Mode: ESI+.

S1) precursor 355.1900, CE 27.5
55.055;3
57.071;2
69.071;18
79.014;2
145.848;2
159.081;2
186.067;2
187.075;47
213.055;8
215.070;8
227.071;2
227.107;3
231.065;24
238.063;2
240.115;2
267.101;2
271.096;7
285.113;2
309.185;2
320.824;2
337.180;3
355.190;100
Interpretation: Likely formula C22H26O4 ([M+H]+, ion C22H27O4+). (p = 0.79).
Peak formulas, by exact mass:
  55.055 = C4H7+
  69.071 = C5H9+
  159.081 = C11H11O+
  187.075 = C12H11O2+
  213.055 = C13H9O3+
  215.070 = C13H11O3+
  227.107 = C15H15O2+
  231.065 = C13H11O4+
  271.096 = C16H15O4+
  285.113 = C17H17O4+
  309.185 = C21H25O2+
  337.180 = C22H25O3+
  355.190 = C22H27O4+ precursor

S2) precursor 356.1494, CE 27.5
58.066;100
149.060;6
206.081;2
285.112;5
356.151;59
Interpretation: Ion formula probably C20H22NO5+. (p = 0.73).
Chance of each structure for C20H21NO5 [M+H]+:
  CN1CCC23c4c5ccc(O)c4OC2C2(O)C=CC3(CC2C(=O)O)C1C5: 11%
  something else: 89%
Peak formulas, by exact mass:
  58.066 = C3H8N+
  149.060 = C9H9O2+
  285.112 = C17H17O4+
  356.151 = C20H22NO5+ precursor

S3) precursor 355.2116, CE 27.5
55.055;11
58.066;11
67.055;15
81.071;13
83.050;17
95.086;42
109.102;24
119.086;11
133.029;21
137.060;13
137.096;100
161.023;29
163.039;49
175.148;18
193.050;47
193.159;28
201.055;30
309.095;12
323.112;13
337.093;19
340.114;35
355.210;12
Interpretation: Likely formula C19H30O6 ([M+H]+, ion C19H31O6+). (p = 0.79).
Peak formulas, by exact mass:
  55.055 = C4H7+
  67.055 = C5H7+
  81.071 = C6H9+
  83.050 = C5H7O+
  95.086 = C7H11+
  109.102 = C8H13+
  119.086 = C9H11+
  133.029 = C8H5O2+
  137.060 = C8H9O2+
  137.096 = C9H13O+
  161.023 = C9H5O3+
  163.039 = C9H7O3+
  175.148 = C13H19+
  193.050 = C10H9O4+
  193.159 = C13H21O+
  355.210 = C19H31O6+ precursor

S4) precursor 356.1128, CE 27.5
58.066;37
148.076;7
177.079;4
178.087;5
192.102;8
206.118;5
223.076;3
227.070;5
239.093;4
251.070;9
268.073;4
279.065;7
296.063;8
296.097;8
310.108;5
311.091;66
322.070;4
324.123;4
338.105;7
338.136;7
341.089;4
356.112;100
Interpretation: Likely formula C19H17NO6 ([M+H]+, ion C19H18NO6+). (p = 0.84).
Peak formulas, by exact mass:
  58.066 = C3H8N+
  148.076 = C9H10NO+
  178.087 = C10H12NO2+
  192.102 = C11H14NO2+
  223.076 = C15H11O2+
  227.070 = C14H11O3+
  251.070 = C16H11O3+
  279.065 = C17H11O4+
  310.108 = C18H16NO4+
  311.091 = C18H15O5+
  322.070 = C18H12NO5+
  356.112 = C19H18NO6+ precursor

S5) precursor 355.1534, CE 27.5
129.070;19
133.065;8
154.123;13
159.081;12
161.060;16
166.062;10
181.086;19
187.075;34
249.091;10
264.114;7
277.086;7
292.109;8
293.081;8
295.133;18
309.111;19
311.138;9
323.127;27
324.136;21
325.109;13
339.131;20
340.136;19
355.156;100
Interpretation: Ion formula probably C21H23O5+. (p = 0.78).
Peak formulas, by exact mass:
  129.070 = C10H9+
  133.065 = C9H9O+
  159.081 = C11H11O+
  161.060 = C10H9O2+
  166.062 = C9H10O3+•
  181.086 = C10H13O3+
  187.075 = C12H11O2+
  249.091 = C17H13O2+
  264.114 = C18H16O2+•
  277.086 = C18H13O3+
  292.109 = C19H16O3+•
  293.081 = C18H13O4+
  295.133 = C19H19O3+
  309.111 = C19H17O4+
  323.127 = C20H19O4+
  324.136 = C20H20O4+•
  355.156 = C21H23O5+ precursor

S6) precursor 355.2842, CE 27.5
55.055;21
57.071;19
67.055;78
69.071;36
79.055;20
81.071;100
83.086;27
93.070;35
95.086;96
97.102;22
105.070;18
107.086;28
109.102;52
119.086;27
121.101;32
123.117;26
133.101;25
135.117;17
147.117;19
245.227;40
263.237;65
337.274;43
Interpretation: Likely formula C21H38O4 ([M+H]+, ion C21H39O4+). (p = 0.96).
Peak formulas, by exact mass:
  55.055 = C4H7+
  57.071 = C4H9+
  67.055 = C5H7+
  69.071 = C5H9+
  79.055 = C6H7+
  81.071 = C6H9+
  83.086 = C6H11+
  93.070 = C7H9+
  95.086 = C7H11+
  97.102 = C7H13+
  105.070 = C8H9+
  107.086 = C8H11+
  109.102 = C8H13+
  119.086 = C9H11+
  121.101 = C9H13+
  123.117 = C9H15+
  133.101 = C10H13+
  135.117 = C10H15+
  147.117 = C11H15+
  245.227 = C18H29+
  263.237 = C18H31O+
  337.274 = C21H37O3+

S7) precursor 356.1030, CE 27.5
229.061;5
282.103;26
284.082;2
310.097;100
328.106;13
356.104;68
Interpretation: Likely Pityriacitrin B, O=C(O)c1cc2c([nH]c3ccccc32)c(C(=O)c2c[nH]c3ccccc23)n1 (C21H13N3O3, [M+H]+). (p = 0.73).
Chance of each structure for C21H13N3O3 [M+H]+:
  Pityriacitrin B, O=C(O)c1cc2c([nH]c3ccccc32)c(C(=O)c2c[nH]c3ccccc23)n1: 73%
  something else: 27%
Peak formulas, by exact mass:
  229.061 = C12H9N2O3+
  282.103 = C19H12N3+
  310.097 = C20H12N3O+
  356.104 = C21H14N3O3+ precursor

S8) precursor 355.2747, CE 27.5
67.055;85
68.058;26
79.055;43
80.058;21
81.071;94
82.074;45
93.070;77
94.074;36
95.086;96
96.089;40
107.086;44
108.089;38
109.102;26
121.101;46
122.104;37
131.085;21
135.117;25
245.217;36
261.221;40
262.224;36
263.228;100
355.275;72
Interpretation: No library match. Formula: undetermined. Low-mass fragments fit 135.117 C10H15+, 131.085 C10H11+, 121.101 C9H13+, 109.102 C8H13+, 107.086 C8H11+, 95.086 C7H11+, 93.070 C7H9+, 79.055 C6H7+.

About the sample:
Species named by the depositors: Coptis chinensis
Mass spectrometer: Q Exactive
Dataset: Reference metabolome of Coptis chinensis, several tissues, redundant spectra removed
